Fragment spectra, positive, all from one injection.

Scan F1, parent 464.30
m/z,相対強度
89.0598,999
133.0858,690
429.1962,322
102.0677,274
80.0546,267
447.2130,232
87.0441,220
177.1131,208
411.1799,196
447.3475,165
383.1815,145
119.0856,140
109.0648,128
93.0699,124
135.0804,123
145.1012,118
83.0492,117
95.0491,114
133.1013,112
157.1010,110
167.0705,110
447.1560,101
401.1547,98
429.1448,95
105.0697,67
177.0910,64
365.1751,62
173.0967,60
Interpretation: Small ions: 157.1010 C12H13+, 145.1012 C11H13+, 135.0804 C9H11O+, 133.1013 C10H13+, 133.0858 C6H13O3+, 119.0856 C9H11+, 109.0648 C7H9O+, 105.0697 C8H9+, 95.0491 C6H7O+, 93.0699 C7H9+, 89.0598 C4H9O2+, 87.0441 C4H7O2+, 83.0492 C5H7O+. Often a marker: 133.0858 (polyethylene glycol unit), 89.0598 (polyethylene glycol unit); isomers are possible. No formula scored well. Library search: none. tR 6.1 min.

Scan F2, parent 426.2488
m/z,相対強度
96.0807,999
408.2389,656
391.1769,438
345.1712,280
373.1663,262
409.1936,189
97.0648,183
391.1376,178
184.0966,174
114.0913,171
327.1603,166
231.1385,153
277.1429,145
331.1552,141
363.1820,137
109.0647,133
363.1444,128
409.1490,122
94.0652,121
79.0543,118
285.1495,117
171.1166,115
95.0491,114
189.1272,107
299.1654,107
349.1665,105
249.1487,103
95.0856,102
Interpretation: Small ions: 171.1166 C13H15+, 114.0913 C6H12NO+, 109.0647 C7H9O+, 97.0648 C6H9O+, 96.0807 C6H10N+, 95.0856 C7H11+, 95.0491 C6H7O+, 94.0652 C6H8N+, 79.0543 C6H7+. No formula scored well. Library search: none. tR 6.1 min.

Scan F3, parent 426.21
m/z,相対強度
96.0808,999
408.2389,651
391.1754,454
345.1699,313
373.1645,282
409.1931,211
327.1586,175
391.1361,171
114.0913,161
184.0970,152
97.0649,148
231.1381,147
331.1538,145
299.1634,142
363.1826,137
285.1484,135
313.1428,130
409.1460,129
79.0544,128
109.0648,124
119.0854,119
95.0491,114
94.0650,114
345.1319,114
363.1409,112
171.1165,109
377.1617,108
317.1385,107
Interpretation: Small ions: 171.1165 C13H15+, 119.0854 C9H11+, 114.0913 C6H12NO+, 109.0648 C7H9O+, 97.0649 C6H9O+, 96.0808 C6H10N+, 95.0491 C6H7O+, 94.0650 C6H8N+, 79.0544 C6H7+. No formula scored well. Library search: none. tR 6.1 min.

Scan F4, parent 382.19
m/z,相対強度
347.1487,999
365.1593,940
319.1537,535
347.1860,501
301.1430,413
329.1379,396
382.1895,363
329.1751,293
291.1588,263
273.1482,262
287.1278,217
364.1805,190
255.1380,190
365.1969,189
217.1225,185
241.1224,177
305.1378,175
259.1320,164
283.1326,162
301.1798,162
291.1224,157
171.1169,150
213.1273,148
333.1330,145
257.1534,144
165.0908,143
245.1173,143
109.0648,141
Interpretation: Reads as metal adduct ion. tR 6.1 min.

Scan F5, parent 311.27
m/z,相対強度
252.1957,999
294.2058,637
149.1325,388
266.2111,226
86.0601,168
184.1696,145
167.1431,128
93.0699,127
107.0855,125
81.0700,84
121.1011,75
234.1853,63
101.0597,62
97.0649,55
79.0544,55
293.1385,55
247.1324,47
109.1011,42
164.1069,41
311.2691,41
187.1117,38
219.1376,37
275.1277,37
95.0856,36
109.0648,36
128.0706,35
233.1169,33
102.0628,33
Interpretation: Small ions: 167.1431 C11H19O+, 149.1325 C11H17+, 121.1011 C9H13+, 107.0855 C8H11+, 101.0597 C5H9O2+, 97.0649 C6H9O+, 93.0699 C7H9+, 86.0601 C4H8NO+, 81.0700 C6H9+, 79.0544 C6H7+. No formula scored well. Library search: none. tR 6.1 min.

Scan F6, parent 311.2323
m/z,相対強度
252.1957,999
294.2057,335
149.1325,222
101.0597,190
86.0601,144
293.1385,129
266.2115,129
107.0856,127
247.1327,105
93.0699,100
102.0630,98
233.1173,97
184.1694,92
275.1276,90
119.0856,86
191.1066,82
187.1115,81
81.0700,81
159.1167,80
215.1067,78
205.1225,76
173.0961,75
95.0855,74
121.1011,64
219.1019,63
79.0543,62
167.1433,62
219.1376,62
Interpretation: Small ions: 167.1433 C11H19O+, 149.1325 C11H17+, 121.1011 C9H13+, 119.0856 C9H11+, 107.0856 C8H11+, 101.0597 C5H9O2+, 95.0855 C7H11+, 93.0699 C7H9+, 86.0601 C4H8NO+, 81.0700 C6H9+, 79.0543 C6H7+. No formula scored well. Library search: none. tR 6.2 min.

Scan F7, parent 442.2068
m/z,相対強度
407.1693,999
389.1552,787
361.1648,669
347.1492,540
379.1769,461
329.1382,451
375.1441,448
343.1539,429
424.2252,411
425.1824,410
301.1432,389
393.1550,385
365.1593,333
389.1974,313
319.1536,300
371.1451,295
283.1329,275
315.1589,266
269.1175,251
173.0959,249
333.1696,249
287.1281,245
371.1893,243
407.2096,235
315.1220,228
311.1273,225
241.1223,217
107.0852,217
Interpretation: Small ions: 107.0852 C8H11+. No formula scored well. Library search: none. tR 6.2 min.

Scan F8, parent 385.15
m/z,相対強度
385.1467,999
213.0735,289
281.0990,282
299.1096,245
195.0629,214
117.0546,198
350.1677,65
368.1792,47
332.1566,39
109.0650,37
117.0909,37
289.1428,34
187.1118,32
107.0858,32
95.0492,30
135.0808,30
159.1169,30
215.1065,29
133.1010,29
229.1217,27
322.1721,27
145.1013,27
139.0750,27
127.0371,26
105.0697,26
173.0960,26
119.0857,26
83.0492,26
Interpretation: Small ions: 159.1169 C12H15+, 145.1013 C11H13+, 135.0808 C9H11O+, 133.1010 C10H13+, 119.0857 C9H11+, 117.0909 C6H13O2+, 117.0546 C5H9O3+, 109.0650 C7H9O+, 107.0858 C8H11+, 105.0697 C8H9+, 95.0492 C6H7O+, 83.0492 C5H7O+. No formula scored well. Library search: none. tR 6.2 min.

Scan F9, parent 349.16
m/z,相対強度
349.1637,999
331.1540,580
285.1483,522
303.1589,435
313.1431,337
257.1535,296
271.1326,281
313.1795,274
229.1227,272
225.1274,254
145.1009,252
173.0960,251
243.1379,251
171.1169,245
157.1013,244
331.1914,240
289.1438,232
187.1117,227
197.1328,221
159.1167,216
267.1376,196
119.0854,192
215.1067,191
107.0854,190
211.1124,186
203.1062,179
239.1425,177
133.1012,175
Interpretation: Probably not a sample metabolite as such: calcium adduct ion, CaC14H31NO4S+. tR 6.2 min.

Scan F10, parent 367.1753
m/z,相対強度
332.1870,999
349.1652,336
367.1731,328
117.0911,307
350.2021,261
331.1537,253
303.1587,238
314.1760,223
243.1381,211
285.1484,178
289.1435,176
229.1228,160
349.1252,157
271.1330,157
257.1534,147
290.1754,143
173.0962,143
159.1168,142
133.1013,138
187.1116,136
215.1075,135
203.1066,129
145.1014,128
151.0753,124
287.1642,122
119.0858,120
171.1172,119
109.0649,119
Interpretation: Small ions: 171.1172 C13H15+, 159.1168 C12H15+, 145.1014 C11H13+, 133.1013 C10H13+, 119.0858 C9H11+, 117.0911 C6H13O2+, 109.0649 C7H9O+. No formula scored well. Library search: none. tR 6.2 min.

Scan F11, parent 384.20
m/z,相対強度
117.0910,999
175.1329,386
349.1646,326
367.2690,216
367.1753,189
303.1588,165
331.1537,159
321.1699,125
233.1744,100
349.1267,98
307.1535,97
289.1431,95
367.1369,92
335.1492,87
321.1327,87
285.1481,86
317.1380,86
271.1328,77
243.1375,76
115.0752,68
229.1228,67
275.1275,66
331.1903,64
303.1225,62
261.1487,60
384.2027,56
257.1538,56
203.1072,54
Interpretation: Small ions: 117.0910 C6H13O2+, 115.0752 C6H11O2+. No formula scored well. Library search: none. tR 6.3 min.

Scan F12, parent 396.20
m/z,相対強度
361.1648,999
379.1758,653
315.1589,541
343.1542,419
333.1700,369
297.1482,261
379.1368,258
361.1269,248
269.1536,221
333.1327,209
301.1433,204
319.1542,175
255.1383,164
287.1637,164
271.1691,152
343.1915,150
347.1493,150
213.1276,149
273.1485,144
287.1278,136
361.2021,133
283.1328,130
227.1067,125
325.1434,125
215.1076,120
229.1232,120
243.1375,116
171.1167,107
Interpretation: Small ions: 171.1167 C13H15+. No formula scored well. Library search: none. tR 6.3 min.

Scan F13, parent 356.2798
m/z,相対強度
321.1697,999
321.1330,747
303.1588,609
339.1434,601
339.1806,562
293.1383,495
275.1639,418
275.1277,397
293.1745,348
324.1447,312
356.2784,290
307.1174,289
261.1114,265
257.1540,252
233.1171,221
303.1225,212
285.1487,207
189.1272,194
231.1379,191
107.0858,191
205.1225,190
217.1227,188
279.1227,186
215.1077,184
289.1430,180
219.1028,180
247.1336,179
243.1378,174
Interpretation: Small ions: 107.0858 C8H11+. No formula scored well. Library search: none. tR 6.3 min.

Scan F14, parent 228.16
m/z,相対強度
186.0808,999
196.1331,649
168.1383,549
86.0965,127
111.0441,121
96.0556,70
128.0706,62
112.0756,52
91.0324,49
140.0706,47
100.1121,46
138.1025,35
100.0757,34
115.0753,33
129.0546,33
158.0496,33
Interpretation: Small ions: 168.1383 C10H18NO+, 128.0706 C6H10NO2+, 112.0756 C6H10NO+, 111.0441 C6H7O2+, 86.0965 C5H12N+. No formula scored well. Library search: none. tR 6.3 min.

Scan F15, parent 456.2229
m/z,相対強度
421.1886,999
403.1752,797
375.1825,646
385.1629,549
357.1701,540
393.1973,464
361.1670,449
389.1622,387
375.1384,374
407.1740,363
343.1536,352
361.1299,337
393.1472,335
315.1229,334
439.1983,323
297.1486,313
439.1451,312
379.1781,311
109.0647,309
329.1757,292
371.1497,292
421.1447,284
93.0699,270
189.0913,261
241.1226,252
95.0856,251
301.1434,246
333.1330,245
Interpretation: Small ions: 109.0647 C7H9O+, 95.0856 C7H11+, 93.0699 C7H9+. No formula scored well. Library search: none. tR 6.4 min.

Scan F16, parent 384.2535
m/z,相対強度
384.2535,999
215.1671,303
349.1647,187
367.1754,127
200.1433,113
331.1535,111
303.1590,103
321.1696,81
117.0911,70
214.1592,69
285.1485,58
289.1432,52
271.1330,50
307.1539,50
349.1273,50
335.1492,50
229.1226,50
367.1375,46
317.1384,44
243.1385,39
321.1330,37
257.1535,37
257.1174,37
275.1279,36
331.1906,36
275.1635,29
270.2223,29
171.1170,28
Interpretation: Small ions: 171.1170 C13H15+, 117.0911 C6H13O2+. No formula scored well. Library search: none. tR 6.4 min.

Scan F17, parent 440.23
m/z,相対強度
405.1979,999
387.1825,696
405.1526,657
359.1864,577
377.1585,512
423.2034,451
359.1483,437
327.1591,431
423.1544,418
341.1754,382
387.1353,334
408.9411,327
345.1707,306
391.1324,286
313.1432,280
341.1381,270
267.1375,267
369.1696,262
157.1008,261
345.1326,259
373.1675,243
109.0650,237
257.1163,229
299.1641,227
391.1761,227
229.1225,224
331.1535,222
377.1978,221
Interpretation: Small ions: 157.1008 C12H13+, 109.0650 C7H9O+. No formula scored well. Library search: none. tR 6.4 min.

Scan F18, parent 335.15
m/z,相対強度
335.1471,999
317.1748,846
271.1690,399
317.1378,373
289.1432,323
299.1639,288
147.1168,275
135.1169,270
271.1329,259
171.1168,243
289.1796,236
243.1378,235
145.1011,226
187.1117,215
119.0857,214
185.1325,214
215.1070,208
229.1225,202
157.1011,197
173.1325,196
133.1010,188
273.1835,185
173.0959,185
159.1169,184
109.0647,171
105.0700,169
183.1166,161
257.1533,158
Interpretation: Small ions: 173.1325 C13H17+, 171.1168 C13H15+, 159.1169 C12H15+, 157.1011 C12H13+, 147.1168 C11H15+, 145.1011 C11H13+, 135.1169 C10H15+, 133.1010 C10H13+, 119.0857 C9H11+, 109.0647 C7H9O+, 105.0700 C8H9+. No formula scored well. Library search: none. tR 6.5 min.

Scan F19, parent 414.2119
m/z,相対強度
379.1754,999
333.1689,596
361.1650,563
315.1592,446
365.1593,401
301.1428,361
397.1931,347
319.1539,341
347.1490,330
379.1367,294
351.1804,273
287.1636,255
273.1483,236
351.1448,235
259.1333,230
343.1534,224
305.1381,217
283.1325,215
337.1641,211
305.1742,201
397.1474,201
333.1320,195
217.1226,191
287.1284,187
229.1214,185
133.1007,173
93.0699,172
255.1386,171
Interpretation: Small ions: 133.1007 C10H13+, 93.0699 C7H9+. No formula scored well. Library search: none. tR 6.5 min.

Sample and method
Source given for the study: environmental samples
Instrument: Q Exactive
Extract: solid-phase extraction (PPL)
Material: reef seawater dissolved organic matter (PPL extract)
Setting: coral reef, Moorea
Title: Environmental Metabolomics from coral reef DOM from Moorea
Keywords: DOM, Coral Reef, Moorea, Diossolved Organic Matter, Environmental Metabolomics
